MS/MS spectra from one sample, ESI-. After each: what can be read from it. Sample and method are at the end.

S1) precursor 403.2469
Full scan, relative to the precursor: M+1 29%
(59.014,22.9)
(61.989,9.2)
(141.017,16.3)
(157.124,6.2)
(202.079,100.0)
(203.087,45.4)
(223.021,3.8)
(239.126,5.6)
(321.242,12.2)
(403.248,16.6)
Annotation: Small ions: 157.124 C9H17O2-, 59.014 C2H3O2-. No formula scored well. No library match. RT = 1.3 min Energy setting: 33.

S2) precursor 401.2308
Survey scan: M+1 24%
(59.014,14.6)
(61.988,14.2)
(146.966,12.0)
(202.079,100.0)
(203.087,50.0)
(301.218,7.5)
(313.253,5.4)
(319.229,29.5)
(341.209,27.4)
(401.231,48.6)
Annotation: Precursor loses C2H4O2 to 341.209. Small ions: 59.014 C2H3O2-. No formula scored well. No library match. RT = 1.3 min Energy setting: 33.

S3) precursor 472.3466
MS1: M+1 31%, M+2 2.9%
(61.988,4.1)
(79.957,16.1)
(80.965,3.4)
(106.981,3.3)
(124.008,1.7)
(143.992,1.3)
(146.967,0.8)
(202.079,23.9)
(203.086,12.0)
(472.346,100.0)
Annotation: Tentative composition C26H50NO4S-. RT = 1.3 min Energy setting: 33.

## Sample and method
Instrument: Thermo Orbitrap Exploris 120
Run type: pooled QC
Sample: material: Colon; chromatography: HILIC; ACQUITY UPLC BEH Amide (150 x 2.1 mm, 1.7 μm)
Dataset: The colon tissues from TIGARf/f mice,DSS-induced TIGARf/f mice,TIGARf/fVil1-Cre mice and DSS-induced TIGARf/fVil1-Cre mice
